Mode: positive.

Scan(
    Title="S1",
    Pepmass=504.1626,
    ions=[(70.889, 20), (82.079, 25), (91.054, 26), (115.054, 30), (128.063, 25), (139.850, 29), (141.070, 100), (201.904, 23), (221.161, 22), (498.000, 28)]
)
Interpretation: C22H31ClNO10+; most likely C22H27ClO10 as [M+NH4]+. No structure assigned. This scan alone may not settle the call.
Assigned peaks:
- m/z 141.070 C11H9+
- m/z 128.063 C10H8+•
- m/z 115.054 C9H7+
- m/z 91.054 C7H7+
Ranked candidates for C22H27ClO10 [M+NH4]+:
- C=C1C(=O)OC2C1C(OC(=O)C(C)(O)CCl)C(OC(C)=O)C(C(=O)OC)=CCCC1(C)OC21: 0.25
- something else: 0.75

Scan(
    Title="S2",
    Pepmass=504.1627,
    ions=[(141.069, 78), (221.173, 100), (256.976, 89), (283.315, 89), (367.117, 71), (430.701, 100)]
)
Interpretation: Best ion formula, uncertain: C22H31ClNO10+. This scan alone may not settle the call. Much of the strong signal is not assigned to this ion.

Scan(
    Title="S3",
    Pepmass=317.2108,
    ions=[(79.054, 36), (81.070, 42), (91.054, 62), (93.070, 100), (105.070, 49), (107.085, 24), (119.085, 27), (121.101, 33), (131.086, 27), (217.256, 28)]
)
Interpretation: C20H29O3+; most likely C20H28O3 as [M+H]+. No structure assigned.
Assigned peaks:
- m/z 131.086 C10H11+
- m/z 121.101 C9H13+
- m/z 119.085 C9H11+
- m/z 107.085 C8H11+
- m/z 105.070 C8H9+
- m/z 93.070 C7H9+
- m/z 91.054 C7H7+
- m/z 81.070 C6H9+
- m/z 79.054 C6H7+

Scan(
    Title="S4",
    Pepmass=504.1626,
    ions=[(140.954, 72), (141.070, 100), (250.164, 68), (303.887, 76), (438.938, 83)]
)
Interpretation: Best ion formula, uncertain: C22H31ClNO10+. This scan alone may not settle the call. Much of the strong signal is not assigned to this ion.

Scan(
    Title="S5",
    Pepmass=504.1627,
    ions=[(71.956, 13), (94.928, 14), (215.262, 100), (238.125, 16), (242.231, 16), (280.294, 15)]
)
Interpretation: Best ion formula, uncertain: C22H31ClNO10+. This scan alone may not settle the call. Much of the strong signal is not assigned to this ion.

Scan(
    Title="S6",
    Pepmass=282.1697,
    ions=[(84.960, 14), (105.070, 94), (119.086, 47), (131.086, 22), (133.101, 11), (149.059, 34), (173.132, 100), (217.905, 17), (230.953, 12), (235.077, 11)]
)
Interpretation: Best ion formula, uncertain: C15H24NO4+.
Assigned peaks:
- m/z 173.132 C13H17+
- m/z 149.059 C9H9O2+
- m/z 133.101 C10H13+
- m/z 131.086 C10H11+
- m/z 119.086 C9H11+
- m/z 105.070 C8H9+

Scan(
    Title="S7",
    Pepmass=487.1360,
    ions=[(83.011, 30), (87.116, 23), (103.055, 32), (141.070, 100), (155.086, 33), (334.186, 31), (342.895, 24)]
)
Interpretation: Best ion formula, uncertain: C22H28ClO10+. Another ion of the same compound would help confirm this.
Assigned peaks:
- m/z 155.086 C12H11+
- m/z 141.070 C11H9+
- m/z 103.055 C8H7+
- m/z 87.116 C6H15+

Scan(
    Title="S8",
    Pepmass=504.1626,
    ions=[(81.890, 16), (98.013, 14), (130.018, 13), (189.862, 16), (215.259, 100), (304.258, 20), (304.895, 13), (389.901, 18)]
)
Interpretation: Best ion formula, uncertain: C22H31ClNO10+. This scan alone may not settle the call. Much of the strong signal is not assigned to this ion.
